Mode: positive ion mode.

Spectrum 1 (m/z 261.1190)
{"peakList": {"107.0481": [999, "C7H7O+ (C7H10N2O2 lost)"], "136.0750": [683, "C8H10NO+ (C6H7NO2 lost)"], "98.0590": [333, "C5H8NO+ (C9H9NO2 lost)"], "154.0732": 215, "155.0803": [148, "C7H11N2O2+ (C7H6O lost)"], "113.0702": [118, "C5H9N2O+ (C9H8O2 lost)"], "119.0487": [117, "C8H7O+ (C6H10N2O2 lost)"], "108.0518": 77, "137.0776": 63, "154.1220": 51, "96.0435": [48, "C5H6NO+ (C9H11NO2 lost)"], "147.0437": [47, "C9H7O2+ (C5H10N2O lost)"], "104.0520": 39, "126.0542": 36, "120.0802": 34, "188.1073": 33, "110.0704": 30, "233.1280": 29, "153.0659": 29, "133.0316": 29, "99.0620": 26, "128.0807": 24, "147.1125": 22, "244.1654": 21}}
Annotation?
[M+H]+ of C14H16N2O3; probably cyclo(tyrosyl-prolyl), O=C1NC(Cc2ccc(O)cc2)C(=O)N2CCCC12 or a near isomer. Class: Carboxylic acids and derivatives. Confidence 0.87. Observed at 1.8 min.
Chance of each structure for C14H16N2O3 [M+H]+: cyclo(tyrosyl-prolyl), O=C1NC(Cc2ccc(O)cc2)C(=O)N2CCCC12 0.87 | O=C1NC2CCCN(C2=O)C1Cc1ccc(O)cc1 0.04 | something else 0.09

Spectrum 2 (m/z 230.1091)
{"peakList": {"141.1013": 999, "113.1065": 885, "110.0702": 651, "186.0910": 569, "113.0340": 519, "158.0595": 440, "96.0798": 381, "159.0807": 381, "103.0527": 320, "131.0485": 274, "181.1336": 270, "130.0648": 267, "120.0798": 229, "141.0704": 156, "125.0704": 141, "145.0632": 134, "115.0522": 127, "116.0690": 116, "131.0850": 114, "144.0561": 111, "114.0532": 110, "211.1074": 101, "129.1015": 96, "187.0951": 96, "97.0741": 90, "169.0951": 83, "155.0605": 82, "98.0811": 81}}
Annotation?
Low-mass fragments fit 116.0690 C5H10NO2+. Observed at 1.9 min.

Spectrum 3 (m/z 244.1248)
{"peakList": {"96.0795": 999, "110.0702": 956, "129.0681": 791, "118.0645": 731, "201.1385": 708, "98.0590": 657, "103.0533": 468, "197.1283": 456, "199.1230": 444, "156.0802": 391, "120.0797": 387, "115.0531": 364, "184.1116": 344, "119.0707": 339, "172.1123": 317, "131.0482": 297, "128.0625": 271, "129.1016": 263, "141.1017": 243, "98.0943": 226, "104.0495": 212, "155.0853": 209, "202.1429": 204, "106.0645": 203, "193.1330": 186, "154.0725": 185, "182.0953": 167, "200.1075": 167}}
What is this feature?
Low-mass fragments fit 98.0943 C6H12N+. Observed at 2.0 min.

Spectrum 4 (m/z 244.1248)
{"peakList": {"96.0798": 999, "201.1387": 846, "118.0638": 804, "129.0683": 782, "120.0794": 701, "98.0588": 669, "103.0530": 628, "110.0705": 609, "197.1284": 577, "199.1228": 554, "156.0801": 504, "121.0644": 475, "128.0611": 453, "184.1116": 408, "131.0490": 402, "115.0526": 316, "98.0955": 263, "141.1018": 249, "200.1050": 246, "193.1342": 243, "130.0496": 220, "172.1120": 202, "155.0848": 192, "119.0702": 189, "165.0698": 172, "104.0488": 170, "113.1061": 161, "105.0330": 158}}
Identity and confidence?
Low-mass fragments fit 113.1061 C6H13N2+. Observed at 2.1 min.

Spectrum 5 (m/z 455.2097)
{"peakList": {"215.1388": [999, "C10H19N2O3+"], "193.1335": [409, "C11H17N2O+"], "164.1070": [293, "C10H14NO+"], "216.1415": 93, "150.0913": [73, "C9H12NO+"], "244.1292": 66, "169.1340": [62, "C9H17N2O+"], "129.1016": [59, "C6H13N2O+"], "102.0531": 55, "194.1370": 52, "261.1239": 51, "241.0822": 51, "213.0865": [48, "C9H13N2O4+"], "110.0709": [46, "C5H8N3+"], "211.1071": [45, "C10H15N2O3+"], "167.0822": [45, "C8H11N2O2+"], "230.1143": 42, "195.0770": 38, "217.1174": 38, "165.1111": 35, "229.1181": 27, "197.1285": 27, "129.0649": 26, "176.1065": 24, "201.1235": 24, "292.1289": 23, "141.1010": 21}}
Annotation?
Likely formula C20H30N4O8 ([M+H]+, ion C20H31N4O8+). Confidence 0.87. Observed at 2.1 min.
Chance of each structure: CC(C)C(NC(=O)C1CCCN1C(=O)C(CCC(=O)O)NC(=O)C1CCC(=O)N1)C(=O)O as [M+H]+ (in silico) 0.16 | CC(C)C(NC(=O)C1CCCN1C(=O)C(CCC(=O)O)NC(=O)C(N)CCC(=O)O)C(=O)O as [M+H-H2O]+ (in silico) 0.03 | something else 0.81

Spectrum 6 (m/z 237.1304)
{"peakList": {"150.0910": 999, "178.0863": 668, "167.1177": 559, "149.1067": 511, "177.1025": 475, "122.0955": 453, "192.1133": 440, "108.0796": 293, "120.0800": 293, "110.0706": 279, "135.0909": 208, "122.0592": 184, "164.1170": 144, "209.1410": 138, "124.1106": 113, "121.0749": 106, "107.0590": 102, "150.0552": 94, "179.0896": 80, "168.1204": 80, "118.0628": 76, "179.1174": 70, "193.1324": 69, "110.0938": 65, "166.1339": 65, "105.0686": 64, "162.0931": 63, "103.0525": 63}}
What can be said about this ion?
Tentative formulas, best first: C11H17N4O2+ 0.18. Observed at 2.1 min.

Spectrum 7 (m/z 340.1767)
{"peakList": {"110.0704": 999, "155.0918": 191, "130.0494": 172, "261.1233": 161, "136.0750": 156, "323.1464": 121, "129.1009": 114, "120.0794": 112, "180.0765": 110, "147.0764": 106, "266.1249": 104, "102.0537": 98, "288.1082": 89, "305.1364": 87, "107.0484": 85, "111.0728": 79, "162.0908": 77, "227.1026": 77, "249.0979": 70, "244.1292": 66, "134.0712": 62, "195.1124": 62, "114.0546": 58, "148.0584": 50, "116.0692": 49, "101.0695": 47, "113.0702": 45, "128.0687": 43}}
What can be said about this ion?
Low-mass fragments fit 102.0537 C4H8NO2+. Observed at 2.1 min.

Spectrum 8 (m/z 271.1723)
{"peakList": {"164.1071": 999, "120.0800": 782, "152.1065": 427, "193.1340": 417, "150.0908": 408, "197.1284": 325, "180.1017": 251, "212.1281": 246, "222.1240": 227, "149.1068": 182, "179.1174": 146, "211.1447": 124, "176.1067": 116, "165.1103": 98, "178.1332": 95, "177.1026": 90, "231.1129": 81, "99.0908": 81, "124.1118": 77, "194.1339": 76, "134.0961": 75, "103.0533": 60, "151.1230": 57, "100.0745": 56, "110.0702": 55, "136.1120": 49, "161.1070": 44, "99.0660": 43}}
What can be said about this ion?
Low-mass fragments fit 99.0908 C5H11N2+. Observed at 2.1 min.

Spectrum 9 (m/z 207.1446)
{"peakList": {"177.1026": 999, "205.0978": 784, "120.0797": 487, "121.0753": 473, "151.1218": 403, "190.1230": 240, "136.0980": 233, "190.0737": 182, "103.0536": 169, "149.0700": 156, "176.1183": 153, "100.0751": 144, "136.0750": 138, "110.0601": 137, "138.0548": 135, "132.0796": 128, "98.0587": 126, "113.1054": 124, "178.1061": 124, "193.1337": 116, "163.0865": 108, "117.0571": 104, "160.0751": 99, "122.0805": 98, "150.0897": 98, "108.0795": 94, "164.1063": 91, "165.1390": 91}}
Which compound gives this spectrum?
Low-mass fragments fit 113.1054 C6H13N2+. Observed at 2.2 min.

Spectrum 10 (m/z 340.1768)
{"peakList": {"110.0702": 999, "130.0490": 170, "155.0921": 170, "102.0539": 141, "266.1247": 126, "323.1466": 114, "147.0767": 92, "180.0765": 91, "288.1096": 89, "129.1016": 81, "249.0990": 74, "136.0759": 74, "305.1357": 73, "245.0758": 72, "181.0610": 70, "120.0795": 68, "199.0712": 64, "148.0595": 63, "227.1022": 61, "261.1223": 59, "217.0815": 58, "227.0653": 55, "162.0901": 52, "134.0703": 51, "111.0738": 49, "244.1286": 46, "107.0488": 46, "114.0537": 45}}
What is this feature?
Low-mass fragments fit 102.0539 C4H8NO2+. Observed at 2.2 min.

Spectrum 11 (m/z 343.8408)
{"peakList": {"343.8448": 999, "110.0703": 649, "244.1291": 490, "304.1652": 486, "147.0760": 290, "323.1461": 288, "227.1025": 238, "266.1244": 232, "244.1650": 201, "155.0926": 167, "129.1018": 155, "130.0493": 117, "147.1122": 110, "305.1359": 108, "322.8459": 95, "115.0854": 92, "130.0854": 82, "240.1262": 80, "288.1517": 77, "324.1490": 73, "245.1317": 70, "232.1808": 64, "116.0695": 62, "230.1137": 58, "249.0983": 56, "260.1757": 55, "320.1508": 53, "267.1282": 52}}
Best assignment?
Low-mass fragments fit 116.0695 C5H10NO2+, 115.0854 C5H11N2O+. Observed at 2.3 min.

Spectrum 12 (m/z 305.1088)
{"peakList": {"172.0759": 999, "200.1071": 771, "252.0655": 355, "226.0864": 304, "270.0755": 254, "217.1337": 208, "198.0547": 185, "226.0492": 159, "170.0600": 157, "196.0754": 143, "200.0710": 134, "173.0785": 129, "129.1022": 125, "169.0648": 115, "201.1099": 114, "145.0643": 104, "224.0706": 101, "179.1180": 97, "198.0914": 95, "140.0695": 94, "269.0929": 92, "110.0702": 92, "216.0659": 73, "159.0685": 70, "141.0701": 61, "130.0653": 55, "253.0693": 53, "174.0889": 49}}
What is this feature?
Unassigned. Observed at 2.3 min.

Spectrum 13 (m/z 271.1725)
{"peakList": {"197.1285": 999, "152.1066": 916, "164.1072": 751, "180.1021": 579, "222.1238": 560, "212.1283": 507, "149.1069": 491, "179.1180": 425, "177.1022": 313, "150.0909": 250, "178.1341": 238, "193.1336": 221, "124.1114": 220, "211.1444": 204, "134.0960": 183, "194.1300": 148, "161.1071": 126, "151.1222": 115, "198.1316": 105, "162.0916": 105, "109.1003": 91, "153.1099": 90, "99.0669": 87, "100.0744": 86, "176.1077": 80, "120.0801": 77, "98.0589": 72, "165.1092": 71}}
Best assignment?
Tentative formulas, best first: C12H23N4O3+ 0.78. If right, neutral C12H22N4O3, [M+H]+. If C12H23N4O3+: assigned ions: 222.1238 C11H16N3O2+, 212.1283 C11H18NO3+, 211.1444 C11H19N2O2+, 197.1285 C10H17N2O2+, 193.1336 C11H17N2O+, 180.1021 C10H14NO2+, 179.1180 C10H15N2O+, 178.1341 C10H16N3+, 177.1022 C10H13N2O+, 176.1077 C11H14NO+, 164.1072 C10H14NO+, 162.0916 C10H12NO+, 161.1071 C10H13N2+, 152.1066 C9H14NO+, 151.1222 C9H15N2+, 150.0909 C9H12NO+, 149.1069 C9H13N2+, 134.0960 C9H12N+, 124.1114 C8H14N+, 109.1003 C8H13+, 100.0744 C5H10NO+, 98.0589 C5H8NO+. Observed at 2.3 min.

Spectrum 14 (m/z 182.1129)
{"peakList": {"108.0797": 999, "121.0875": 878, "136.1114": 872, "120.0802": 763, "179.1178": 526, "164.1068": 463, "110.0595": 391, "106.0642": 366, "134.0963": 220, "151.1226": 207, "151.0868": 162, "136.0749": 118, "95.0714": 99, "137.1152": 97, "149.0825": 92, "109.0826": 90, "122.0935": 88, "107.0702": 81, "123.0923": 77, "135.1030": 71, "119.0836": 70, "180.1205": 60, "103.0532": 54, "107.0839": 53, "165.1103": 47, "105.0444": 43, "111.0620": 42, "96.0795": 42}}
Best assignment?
No annotation. Observed at 2.4 min.

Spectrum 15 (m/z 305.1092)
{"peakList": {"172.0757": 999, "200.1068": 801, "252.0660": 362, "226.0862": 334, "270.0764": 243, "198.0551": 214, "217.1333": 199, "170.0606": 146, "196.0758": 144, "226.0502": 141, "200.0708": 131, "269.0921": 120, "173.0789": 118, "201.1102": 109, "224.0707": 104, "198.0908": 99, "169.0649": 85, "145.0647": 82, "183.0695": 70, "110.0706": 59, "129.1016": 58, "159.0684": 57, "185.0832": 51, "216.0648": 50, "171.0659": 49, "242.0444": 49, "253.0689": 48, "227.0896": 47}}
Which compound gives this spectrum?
Tentative formulas, best first: C15H17N2O5+ 0.09. Observed at 2.4 min.

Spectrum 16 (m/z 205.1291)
{"peakList": {"187.1225": [999, "C12H15N2+ (H2O lost)"], "205.1330": [564, "precursor"], "160.1117": [486, "C11H14N+ (CH3NO lost)"], "117.0566": 460, "118.0637": [433, "C8H8N+ (C4H9NO lost)"], "106.0647": [295, "C7H8N+ (C5H9NO lost)"], "120.0799": 283, "145.0755": [170, "C9H9N2+ (C3H8O lost)"], "188.1264": 157, "103.0528": [127, "C8H7+ (C4H10N2O lost)"], "132.0810": [113, "C9H10N+ (C3H7NO lost)"], "110.0703": 104, "133.0764": [88, "C8H9N2+ (C4H8O lost)"], "135.0911": [85, "C8H11N2+ (C4H6O lost)"], "99.0902": [84, "C5H11N2+ (C7H6O lost)"], "161.1136": 73, "185.1067": 64, "155.0593": 63, "201.1386": 63, "119.0674": 49, "130.0643": [45, "C9H8N+ (C3H9NO lost)"], "163.1226": [43, "C10H15N2+ (C2H2O lost)"], "107.0489": [43, "C7H7O+ (C5H10N2 lost)"], "131.0866": [42, "C10H11+ (C2H6N2O lost)"], "159.0917": [42, "C10H11N2+ (C2H6O lost)"], "146.0946": 38, "175.1228": 37, "149.1061": 37}}
Best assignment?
Likely formula C12H16N2O ([M+H]+, ion C12H17N2O+). Confidence 0.81. Observed at 2.5 min.

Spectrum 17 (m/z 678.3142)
{"peakList": {"244.1297": 999, "678.3206": [702, "precursor"], "322.1157": 674, "435.1992": 648, "304.1046": 559, "417.1887": 393, "235.0826": 378, "407.2042": 315, "147.0763": [217, "C5H11N2O3+"], "245.1329": 148, "436.2029": 138, "389.1920": 123, "418.1906": 118, "294.1207": 105, "215.1389": [81, "C10H19N2O3+"], "357.2135": 75, "305.1072": 68, "323.1179": 63, "236.0857": 62, "227.1028": 56, "331.1634": 50, "332.1458": 49, "408.2029": 46, "187.1077": [43, "C8H15N2O3+"], "217.0755": 37, "110.0694": 35, "247.1107": 34, "102.0541": 30}}
What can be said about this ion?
Tentative composition C29H44N9O10+. Confidence 0.61. Observed at 2.7 min.

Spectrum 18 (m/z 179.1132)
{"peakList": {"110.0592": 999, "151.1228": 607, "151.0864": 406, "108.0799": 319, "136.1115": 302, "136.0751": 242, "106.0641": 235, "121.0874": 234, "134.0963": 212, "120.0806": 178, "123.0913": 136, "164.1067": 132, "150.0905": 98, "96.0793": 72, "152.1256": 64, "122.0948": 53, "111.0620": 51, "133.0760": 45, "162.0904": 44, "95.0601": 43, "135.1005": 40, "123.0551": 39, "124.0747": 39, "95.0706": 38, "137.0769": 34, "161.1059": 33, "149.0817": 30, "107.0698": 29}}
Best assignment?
Not annotated. Observed at 2.8 min.

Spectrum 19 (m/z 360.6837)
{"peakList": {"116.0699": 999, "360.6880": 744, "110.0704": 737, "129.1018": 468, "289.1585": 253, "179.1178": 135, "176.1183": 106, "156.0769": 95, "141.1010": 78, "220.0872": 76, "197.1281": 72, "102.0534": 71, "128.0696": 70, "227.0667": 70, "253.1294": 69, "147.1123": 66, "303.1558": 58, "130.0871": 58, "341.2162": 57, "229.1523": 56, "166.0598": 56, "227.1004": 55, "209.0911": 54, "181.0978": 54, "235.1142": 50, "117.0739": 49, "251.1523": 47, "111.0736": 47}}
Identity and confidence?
Low-mass fragments fit 130.0871 C6H12NO2+, 116.0699 C5H10NO2+, 102.0534 C4H8NO2+. Observed at 2.8 min.

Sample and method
Organism or sample type: Photorhabdus or Xenorhabdus
Instrument: impact
Preparation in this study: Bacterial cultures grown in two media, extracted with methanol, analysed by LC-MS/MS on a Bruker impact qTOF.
Material: bacterial culture extract
Method: Bruker impact qTOF LC-MS/MS
Extract: methanol
Study: PhotoXeno Thai screen
